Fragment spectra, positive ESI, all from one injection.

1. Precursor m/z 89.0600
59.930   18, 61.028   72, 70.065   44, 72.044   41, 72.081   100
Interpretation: Neutral losses: C2H4 to 61.028. Fragments with one fitting formula: 61.028 C2H5O2+. No formula scored well. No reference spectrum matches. RT = 14.3 min

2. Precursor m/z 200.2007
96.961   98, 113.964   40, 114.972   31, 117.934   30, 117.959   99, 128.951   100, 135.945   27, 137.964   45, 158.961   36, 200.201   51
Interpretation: Likely inorganic or metal-containing ion. This scan alone may not settle the call. Confidence 0.78. RT = 14.4 min

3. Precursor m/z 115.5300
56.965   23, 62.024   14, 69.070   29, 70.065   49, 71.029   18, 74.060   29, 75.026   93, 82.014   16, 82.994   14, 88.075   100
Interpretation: No formula scored well. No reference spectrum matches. RT = 14.7 min

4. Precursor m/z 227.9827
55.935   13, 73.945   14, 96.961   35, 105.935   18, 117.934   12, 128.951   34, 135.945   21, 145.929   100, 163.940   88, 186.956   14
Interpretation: Likely inorganic or metal-containing ion. This scan alone may not settle the call. Confidence 0.78. RT = 14.8 min

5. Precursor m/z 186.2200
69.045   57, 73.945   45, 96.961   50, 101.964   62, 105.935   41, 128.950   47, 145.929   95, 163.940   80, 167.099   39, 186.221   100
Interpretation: Ion formula probably C12H28N+. Some main peaks are unassigned, so the spectrum may be mixed. RT = 14.6 min

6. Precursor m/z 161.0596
75.026   11, 84.960   8, 92.052   8, 103.054   54 [C8H7+ (C2H2O2 lost)], 113.963   35, 118.032   12, 131.049   100 [C9H7O+ (CH2O lost)], 132.052   7, 133.065   12 [C9H9O+ (CO lost)], 161.060   24 [C10H9O2+ (precursor)]
Interpretation: Ion formula probably C10H9O2+. The call may need more than this one scan. Confidence 0.67. RT = 14.5 min

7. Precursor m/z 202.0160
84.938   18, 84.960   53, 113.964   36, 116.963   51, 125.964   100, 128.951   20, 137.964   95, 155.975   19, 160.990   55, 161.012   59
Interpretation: Likely inorganic or metal-containing ion. Confidence 0.80. RT = 14.4 min

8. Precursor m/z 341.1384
75.026   33, 137.060   100 [C8H9O2+], 187.075   25 [C12H11O2+ (C8H10O3 lost)], 189.091   23 [C12H13O2+ (C8H8O3 lost)], 217.086   21 [C13H13O3+ (C7H8O2 lost)], 263.107   21 [C18H15O2+ (C2H6O3 lost)], 291.101   43 [C19H15O3+ (CH6O2 lost)], 292.107   6, 301.141   22, 323.127   17 [C20H19O4+ (H2O lost)]
Interpretation: [M+H-H2O]+ of C20H22O6; a weak lead is pinoresinol, COc1cc(C2OCC3C(c4ccc(O)c(OC)c4)OCC23)ccc1O or something close to it. Confidence 0.54. RT = 14.6 min.
Candidates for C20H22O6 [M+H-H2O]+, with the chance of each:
- pinoresinol, COc1cc(C2OCC3C(c4ccc(O)c(OC)c4)OCC23)ccc1O (19%)
- COc1cc(C2c3cc(O)c(OC)cc3CC3C(O)OCC23)ccc1O (6%)
- not listed (75%)

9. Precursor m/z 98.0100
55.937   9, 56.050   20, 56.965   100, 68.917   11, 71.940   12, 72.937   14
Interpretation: Likely inorganic or metal-containing ion. Confidence 0.80. RT = 14.4 min

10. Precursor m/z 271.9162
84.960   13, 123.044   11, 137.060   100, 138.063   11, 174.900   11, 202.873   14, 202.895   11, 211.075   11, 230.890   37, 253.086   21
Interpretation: Likely inorganic or metal-containing ion. This scan alone may not settle the call. Confidence 0.78. RT = 14.4 min

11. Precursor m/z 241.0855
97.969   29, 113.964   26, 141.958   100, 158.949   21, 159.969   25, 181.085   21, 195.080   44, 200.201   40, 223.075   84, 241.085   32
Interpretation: The ion is C15H13O3+. Some main peaks are unassigned, so the spectrum may be mixed. RT = 14.4 min

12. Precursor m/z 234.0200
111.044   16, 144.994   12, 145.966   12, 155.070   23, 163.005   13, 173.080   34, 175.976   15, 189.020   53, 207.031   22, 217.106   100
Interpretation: Probably not a sample metabolite as such: iron adduct ion, FeC7H14O5+. Confidence 0.84. RT = 14.9 min

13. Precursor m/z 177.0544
55.935   4, 96.961   15, 113.964   5, 114.972   5, 117.934   7, 118.032   4, 128.950   15, 135.945   5, 149.023   100 [C8H5O3+ (C2H4 lost)], 150.026   6
Interpretation: Tentatively Monoethyl phthalate, CCOC(=O)c1ccccc1C(=O)O (C10H10O4, [M+H-H2O]+). Confidence 0.52. RT = 14.7 min.
Candidates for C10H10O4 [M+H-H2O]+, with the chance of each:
- Monoethyl phthalate, CCOC(=O)c1ccccc1C(=O)O (52%)
- not listed (48%)

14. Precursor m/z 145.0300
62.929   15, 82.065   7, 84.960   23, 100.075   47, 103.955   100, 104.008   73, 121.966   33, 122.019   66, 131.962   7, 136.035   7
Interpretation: Fragments with one fitting formula: 82.065 C5H8N+. No formula scored well. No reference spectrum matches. RT = 14.9 min

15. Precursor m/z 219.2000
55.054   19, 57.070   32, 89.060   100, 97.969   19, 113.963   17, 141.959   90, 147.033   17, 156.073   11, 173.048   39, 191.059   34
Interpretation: No formula scored well. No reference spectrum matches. RT = 15.0 min

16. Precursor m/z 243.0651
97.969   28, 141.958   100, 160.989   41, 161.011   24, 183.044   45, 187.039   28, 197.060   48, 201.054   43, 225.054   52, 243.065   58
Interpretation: Likely formula C14H10O4 ([M+H]+, ion C14H11O4+). RT = 14.6 min

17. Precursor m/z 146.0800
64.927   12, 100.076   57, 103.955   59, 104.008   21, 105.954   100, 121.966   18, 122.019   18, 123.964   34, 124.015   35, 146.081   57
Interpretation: Likely formula C6H11NO3 ([M+H]+, ion C6H12NO3+). Some main peaks are unassigned, so the spectrum may be mixed. RT = 14.5 min

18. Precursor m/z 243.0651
97.969   28, 141.958   100, 160.990   32, 161.011   32, 183.044   52 [C12H7O2+ (C2H4O2 lost)], 187.039   30 [C11H7O3+ (C3H4O lost)], 197.059   56 [C13H9O2+ (CH2O2 lost)], 201.054   41 [C12H9O3+ (C2H2O lost)], 225.054   50 [C14H9O3+ (H2O lost)], 243.065   67 [C14H11O4+ (precursor)]
Interpretation: Likely formula C14H10O4 ([M+H]+, ion C14H11O4+). Confidence 0.96. RT = 15.0 min.
Candidates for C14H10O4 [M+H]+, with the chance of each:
- 2-acetyl-2H,3H,4H,9H-naphtho[2,3-b]furan-4,9-dione, CC(=O)C1CC2=C(O1)C(=O)c1ccccc1C2=O (16%)
- not listed (84%)

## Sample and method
The study covers: Bacteria, Fungi
MS platform: Q Exactive Plus
Study design: Thirty wood species were naturally inoculated, wetted and held at high humidity to study how wood extractive chemistry relates to microbial growth. Wood shavings and surface swab extracts were profiled by reverse phase LC-MS/MS.
Run details: extract: 50% methanol soak; method: reverse phase LC-MS/MS, Q Exactive Plus; material: wood shavings extract
Study: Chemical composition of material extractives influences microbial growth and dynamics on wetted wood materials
